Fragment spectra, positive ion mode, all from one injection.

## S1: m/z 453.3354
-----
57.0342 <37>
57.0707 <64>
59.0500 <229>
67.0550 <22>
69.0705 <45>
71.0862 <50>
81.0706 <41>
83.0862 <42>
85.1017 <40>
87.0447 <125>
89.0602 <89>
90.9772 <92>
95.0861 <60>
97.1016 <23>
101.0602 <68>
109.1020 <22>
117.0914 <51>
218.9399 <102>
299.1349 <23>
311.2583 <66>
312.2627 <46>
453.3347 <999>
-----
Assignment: Small ions: 117.0914 C6H13O2+, 109.1020 C8H13+, 101.0602 C5H9O2+, 97.1016 C7H13+, 95.0861 C7H11+, 89.0602 C4H9O2+, 87.0447 C4H7O2+, 85.1017 C6H13+, 83.0862 C6H11+, 81.0706 C6H9+, 71.0862 C5H11+, 69.0705 C5H9+, 67.0550 C5H7+, 57.0342 C3H5O+. No formula scored well. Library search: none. Retention 3017 s.

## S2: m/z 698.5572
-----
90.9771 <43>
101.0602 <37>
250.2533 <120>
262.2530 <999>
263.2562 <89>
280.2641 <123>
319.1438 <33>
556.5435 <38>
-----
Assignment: A weak lead: HexCer 34:2;O2, C40H75NO8, [M+H]+. Retention 3019 s.
Fragment ions: 250.2533 C17H32N+ | 262.2530 C18H32N+ | 280.2641 C18H34NO+

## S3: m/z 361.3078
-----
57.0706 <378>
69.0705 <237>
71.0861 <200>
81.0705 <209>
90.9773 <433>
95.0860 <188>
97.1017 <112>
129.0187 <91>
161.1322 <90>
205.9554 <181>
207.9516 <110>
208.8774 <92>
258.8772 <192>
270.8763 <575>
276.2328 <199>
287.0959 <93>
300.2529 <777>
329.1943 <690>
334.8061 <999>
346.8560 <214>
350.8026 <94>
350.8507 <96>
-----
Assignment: Ion formula C22H42NaO2+; adduct and structure open. Another ion of the same compound would help confirm this. Retention 3021 s.

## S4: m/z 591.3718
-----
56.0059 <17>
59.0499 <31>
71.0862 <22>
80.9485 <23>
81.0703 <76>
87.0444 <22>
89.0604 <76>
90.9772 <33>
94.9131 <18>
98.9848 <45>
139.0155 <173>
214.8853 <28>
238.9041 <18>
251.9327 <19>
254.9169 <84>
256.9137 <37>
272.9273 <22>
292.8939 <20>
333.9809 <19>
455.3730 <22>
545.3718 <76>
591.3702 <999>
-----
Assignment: Small ions: 89.0604 C4H9O2+, 87.0444 C4H7O2+, 81.0703 C6H9+, 71.0862 C5H11+. No formula scored well. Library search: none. Retention 3032 s.

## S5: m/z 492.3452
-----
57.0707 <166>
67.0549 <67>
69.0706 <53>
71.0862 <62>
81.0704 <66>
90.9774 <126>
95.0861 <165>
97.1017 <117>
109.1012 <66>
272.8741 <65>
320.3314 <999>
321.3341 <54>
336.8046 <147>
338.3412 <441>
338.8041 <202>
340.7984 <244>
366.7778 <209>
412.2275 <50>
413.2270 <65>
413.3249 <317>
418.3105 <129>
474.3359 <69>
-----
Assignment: Probably LPE O-20:2, C25H50NO6P, as [M+H]+. Retention 3037 s.

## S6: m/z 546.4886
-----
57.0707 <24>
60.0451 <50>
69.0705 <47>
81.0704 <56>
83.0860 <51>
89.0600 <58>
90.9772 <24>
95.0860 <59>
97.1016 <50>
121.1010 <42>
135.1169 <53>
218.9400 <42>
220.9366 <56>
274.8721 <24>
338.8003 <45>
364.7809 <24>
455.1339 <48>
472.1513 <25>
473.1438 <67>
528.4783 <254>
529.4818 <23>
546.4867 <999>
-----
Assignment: Best ion formula, uncertain: C35H64NO3+. Retention 3045 s.
Fragment ions: 57.0707 C4H9+ | 60.0451 C2H6NO+ | 69.0705 C5H9+ | 81.0704 C6H9+ | 83.0860 C6H11+ | 95.0860 C7H11+ | 97.1016 C7H13+ | 121.1010 C9H13+ | 135.1169 C10H15+ | 528.4783 C35H62NO2+ loss of H2O | 546.4867 C35H64NO3+ (precursor)

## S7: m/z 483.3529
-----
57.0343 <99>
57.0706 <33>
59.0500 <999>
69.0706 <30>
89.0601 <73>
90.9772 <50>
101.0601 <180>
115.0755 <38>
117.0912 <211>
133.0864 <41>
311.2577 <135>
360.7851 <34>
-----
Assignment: Likely PPG (8), CC(O)COC(C)COC(C)COC(C)COC(C)COC(C)COC(C)COC(C)CO or a close isomer (C24H50O9, [M+H]+). Likely class: Organooxygen compounds. Retention 3046 s.
Structure candidates for C24H50O9 [M+H]+, most likely first: PPG (8), CC(O)COC(C)COC(C)COC(C)COC(C)COC(C)COC(C)COC(C)CO, p=0.21 | CC(O)COC(C)COC(C)COC(C)COCC(C)OCC(C)OCC(C)OCC(C)O, p=0.13 | none of these, p=0.66
Fragment ions: 57.0343 C3H5O+ | 59.0500 C3H7O+ | 89.0601 C4H9O2+ | 101.0601 C5H9O2+ | 117.0912 C6H13O2+ | 133.0864 C6H13O3+

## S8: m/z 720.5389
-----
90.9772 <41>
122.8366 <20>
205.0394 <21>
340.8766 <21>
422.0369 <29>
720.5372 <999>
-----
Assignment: Best ion formula, uncertain: C40H75NNaO8+. Another ion of the same compound would help confirm this. Retention 3051 s.

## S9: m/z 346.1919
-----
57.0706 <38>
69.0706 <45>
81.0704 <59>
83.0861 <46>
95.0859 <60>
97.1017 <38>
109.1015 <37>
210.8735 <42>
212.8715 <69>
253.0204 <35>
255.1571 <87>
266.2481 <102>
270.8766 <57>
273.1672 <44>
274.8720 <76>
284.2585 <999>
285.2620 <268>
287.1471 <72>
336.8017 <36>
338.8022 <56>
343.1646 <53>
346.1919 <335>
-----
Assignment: Small ions: 95.0859 C7H11+, 81.0704 C6H9+. No formula scored well. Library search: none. Retention 3057 s.

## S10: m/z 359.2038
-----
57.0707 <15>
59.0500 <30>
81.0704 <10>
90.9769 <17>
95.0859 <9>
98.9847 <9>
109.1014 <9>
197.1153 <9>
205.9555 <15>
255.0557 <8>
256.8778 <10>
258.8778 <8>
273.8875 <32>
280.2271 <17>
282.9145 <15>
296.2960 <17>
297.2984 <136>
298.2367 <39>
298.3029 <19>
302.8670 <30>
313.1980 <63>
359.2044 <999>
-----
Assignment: Best ion formula, uncertain: C16H32NaO7+. The call may need more than this one scan. Retention 3060 s.

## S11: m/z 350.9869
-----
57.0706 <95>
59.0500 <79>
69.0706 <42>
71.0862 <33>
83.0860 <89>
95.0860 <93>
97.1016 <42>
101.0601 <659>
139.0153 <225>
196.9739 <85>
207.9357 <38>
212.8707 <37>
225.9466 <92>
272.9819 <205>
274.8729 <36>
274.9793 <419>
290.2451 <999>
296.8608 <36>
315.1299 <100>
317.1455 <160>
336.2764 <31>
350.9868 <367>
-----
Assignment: Small ions: 101.0601 C5H9O2+, 95.0860 C7H11+, 83.0860 C6H11+, 57.0706 C4H9+. No formula scored well. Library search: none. Retention 3069 s.

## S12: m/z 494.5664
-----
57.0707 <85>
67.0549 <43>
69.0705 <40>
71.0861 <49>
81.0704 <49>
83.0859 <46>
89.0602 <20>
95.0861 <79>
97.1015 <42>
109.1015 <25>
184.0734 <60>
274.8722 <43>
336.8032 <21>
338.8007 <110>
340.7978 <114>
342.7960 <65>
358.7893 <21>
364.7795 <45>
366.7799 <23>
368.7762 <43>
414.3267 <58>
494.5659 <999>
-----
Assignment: Small ions: 109.1015 C8H13+, 97.1015 C7H13+, 95.0861 C7H11+, 89.0602 C4H9O2+, 83.0859 C6H11+, 81.0704 C6H9+, 71.0861 C5H11+, 69.0705 C5H9+, 67.0549 C5H7+. No formula scored well. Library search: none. Retention 3084 s.

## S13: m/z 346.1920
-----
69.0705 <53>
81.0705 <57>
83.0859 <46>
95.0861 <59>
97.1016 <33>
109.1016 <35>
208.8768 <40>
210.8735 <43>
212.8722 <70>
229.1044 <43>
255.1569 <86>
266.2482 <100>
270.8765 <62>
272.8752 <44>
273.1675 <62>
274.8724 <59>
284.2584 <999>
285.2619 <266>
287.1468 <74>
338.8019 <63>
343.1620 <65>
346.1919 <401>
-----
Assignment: Small ions: 95.0861 C7H11+, 81.0705 C6H9+, 69.0705 C5H9+. No formula scored well. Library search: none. Retention 3084 s.

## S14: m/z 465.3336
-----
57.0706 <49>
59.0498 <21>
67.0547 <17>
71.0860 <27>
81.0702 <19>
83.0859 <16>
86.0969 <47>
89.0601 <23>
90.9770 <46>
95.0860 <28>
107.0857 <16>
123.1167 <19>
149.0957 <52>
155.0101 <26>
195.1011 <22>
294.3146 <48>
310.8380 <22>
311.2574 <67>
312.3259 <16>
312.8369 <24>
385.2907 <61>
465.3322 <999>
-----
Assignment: Small ions: 123.1167 C9H15+, 107.0857 C8H11+, 95.0860 C7H11+, 89.0601 C4H9O2+, 86.0969 C5H12N+, 83.0859 C6H11+, 81.0702 C6H9+, 71.0860 C5H11+, 67.0547 C5H7+, 59.0498 C3H7O+, 57.0706 C4H9+. No formula scored well. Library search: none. Retention 3104 s.

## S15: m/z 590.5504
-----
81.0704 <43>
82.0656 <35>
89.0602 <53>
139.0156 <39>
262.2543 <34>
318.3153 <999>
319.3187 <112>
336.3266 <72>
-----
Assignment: A weak lead: Cer 38:3;O2, C38H71NO3, [M+H]+. Retention 3104 s.
Fragment ions: 81.0704 C6H9+ | 318.3153 C22H40N+ | 336.3266 C22H42NO+

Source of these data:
Organism or sample type: Bathymodiolus azoricus
Mass spectrometer: Q Exactive
Preparation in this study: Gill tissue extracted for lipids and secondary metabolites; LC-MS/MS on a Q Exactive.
Material: gill tissue
Data set: Bathymodiolus comp
